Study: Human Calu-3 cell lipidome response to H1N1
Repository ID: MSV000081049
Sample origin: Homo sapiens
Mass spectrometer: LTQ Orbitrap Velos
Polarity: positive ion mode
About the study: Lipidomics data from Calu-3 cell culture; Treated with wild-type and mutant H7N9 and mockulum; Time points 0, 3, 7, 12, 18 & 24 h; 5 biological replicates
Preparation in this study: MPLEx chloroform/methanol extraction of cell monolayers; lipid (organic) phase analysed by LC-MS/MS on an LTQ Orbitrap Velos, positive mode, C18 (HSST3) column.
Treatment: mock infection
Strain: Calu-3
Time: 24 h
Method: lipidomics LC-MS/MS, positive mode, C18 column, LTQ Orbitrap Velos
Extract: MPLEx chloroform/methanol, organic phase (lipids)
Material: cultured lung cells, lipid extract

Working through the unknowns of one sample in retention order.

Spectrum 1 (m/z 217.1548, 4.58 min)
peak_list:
  99.0806: 8  # C6H11O+
  103.0506: 4  # C3H7N2O2+
  107.0856: 8  # C8H11+
  111.0441: 9  # C6H7O2+
  114.1278: 27  # C7H16N+
  117.0659: 6  # C4H9N2O2+
  124.1123: 7  # C8H14N+ loss of C2H7NO3
  125.0962: 13  # C8H13O+ loss of C2H8N2O2
  129.1275: 3  # C8H17O+ loss of C2H4N2O2
  142.1227: 71  # C8H16NO+ loss of C2H5NO2
  155.0703: 29
  156.1383: 4  # C9H18NO+ loss of CH3NO2
  157.1223: 26  # C9H17O2+ loss of CH4N2O
  168.1021: 10  # C9H14NO2+ loss of CH7NO
  173.0808: 17
  185.1286: 9  # C9H17N2O2+ loss of CH4O
  217.1545: 100  # precursor
Interpretation: Ion formula probably C10H21N2O3+.

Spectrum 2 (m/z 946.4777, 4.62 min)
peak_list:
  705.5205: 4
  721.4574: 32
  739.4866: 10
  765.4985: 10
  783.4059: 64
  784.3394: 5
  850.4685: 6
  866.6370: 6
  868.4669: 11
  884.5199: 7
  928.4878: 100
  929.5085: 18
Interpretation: Ion formula probably C47H73NNaO17+.

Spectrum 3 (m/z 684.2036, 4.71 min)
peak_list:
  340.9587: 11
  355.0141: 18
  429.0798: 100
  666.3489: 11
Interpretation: Reads as siloxane background ion. A better scan would help confirm this.

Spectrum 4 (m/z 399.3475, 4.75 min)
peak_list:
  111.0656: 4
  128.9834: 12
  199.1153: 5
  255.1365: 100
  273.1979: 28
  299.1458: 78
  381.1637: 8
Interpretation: The ion is C24H47O4+. A better scan would help confirm this. Much of the strong signal is not assigned to this ion.

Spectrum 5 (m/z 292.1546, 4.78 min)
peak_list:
  124.0757: 100  # C7H10NO+
  128.9536: 9
  142.0863: 10  # C7H12NO2+
  262.0731: 5
Interpretation: Ion formula probably C16H22NO4+.

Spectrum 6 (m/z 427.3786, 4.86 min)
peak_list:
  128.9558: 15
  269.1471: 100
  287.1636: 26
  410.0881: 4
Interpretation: The ion is C26H51O4+. A better scan would help confirm this. Much of the strong signal is not assigned to this ion.

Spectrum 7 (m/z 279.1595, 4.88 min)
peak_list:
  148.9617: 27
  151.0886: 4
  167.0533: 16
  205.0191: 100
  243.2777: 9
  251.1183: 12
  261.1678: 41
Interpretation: The ion is C16H23O4+. A better scan would help confirm this. Much of the strong signal is not assigned to this ion.

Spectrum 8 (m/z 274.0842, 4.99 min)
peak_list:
  117.0698: 4  # C9H9+
  128.9535: 26
  131.0491: 7  # C9H7O+
  131.0857: 18  # C10H11+
  141.0708: 4  # C11H9+
  144.0566: 4
  159.0804: 100
  196.1121: 29
  201.0468: 6
  219.0554: 4
  257.0572: 28  # C11H14O5P+ loss of NH3
Interpretation: Ion formula probably C11H17NO5P+.

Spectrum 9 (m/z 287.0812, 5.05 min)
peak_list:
  177.0670: 100  # C7H14O3P+
  192.9767: 6
  227.1589: 8
  231.0705: 6
  245.2036: 7
  255.1148: 9
  269.1093: 25
  269.9456: 8
Interpretation: Likely formula C9H20O6P2 ([M+H]+, ion C9H21O6P2+).
Chance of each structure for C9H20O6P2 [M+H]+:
CCC1(COP(C)(=O)OC)COP(C)(=O)OC1 0.39
2,5-bis(dimethoxyphosphoryl)pent-2-ene, COP(=O)(CCC=C(C)P(=O)(OC)OC)OC 0.04
none of these 0.57

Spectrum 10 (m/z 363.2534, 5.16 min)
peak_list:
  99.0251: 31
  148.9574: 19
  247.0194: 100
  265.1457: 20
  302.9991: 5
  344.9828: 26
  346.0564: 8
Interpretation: Ion formula probably C22H35O4+. A better scan would help confirm this. Much of the strong signal is not assigned to this ion.

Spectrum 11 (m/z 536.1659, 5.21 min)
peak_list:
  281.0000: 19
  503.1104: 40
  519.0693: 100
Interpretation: Reads as siloxane background ion. A better scan would help confirm this.

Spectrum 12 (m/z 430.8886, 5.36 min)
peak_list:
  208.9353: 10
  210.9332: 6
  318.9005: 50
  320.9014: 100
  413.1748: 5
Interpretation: Reads as inorganic or metal-containing ion. A better scan would help confirm this.

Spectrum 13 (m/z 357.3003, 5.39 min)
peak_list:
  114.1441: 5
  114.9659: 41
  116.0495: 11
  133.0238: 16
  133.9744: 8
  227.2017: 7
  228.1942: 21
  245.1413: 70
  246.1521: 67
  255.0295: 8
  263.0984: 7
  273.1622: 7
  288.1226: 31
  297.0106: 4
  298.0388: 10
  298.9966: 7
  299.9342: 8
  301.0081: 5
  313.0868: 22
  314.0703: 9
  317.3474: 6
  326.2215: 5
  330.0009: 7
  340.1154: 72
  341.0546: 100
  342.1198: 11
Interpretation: The ion is C21H41O4+. A better scan would help confirm this. Much of the strong signal is not assigned to this ion.

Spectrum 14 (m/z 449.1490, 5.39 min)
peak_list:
  260.9921: 11  # C5H11O8P2+
  337.0236: 35  # C11H15O8P2+
  393.0862: 100  # C15H23O8P2+ loss of C4H8
  449.1483: 29  # precursor
Interpretation: Ion formula probably C19H31O8P2+. A better scan would help confirm this.
Chance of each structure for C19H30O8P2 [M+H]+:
CC(C)(C)c1ccc(OP2(=O)OCC3(COP(=O)(O)OC3)CO2)c(C(C)(C)C)c1 0.32
none of these 0.68

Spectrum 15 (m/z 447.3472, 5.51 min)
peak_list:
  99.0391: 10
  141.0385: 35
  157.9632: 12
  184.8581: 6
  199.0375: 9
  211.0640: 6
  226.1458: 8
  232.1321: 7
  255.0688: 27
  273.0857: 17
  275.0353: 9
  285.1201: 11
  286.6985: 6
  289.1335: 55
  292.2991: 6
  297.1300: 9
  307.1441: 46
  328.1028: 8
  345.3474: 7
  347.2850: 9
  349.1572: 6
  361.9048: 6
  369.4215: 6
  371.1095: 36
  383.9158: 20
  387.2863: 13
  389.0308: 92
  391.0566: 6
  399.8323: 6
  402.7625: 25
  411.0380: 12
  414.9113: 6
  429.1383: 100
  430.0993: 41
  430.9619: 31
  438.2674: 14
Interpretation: Ion formula probably C28H47O4+. Much of the strong signal is not assigned to this ion.

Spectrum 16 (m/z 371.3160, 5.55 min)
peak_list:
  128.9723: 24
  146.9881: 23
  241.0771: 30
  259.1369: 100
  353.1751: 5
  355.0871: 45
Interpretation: The ion is C22H43O4+. A better scan would help confirm this. Much of the strong signal is not assigned to this ion.
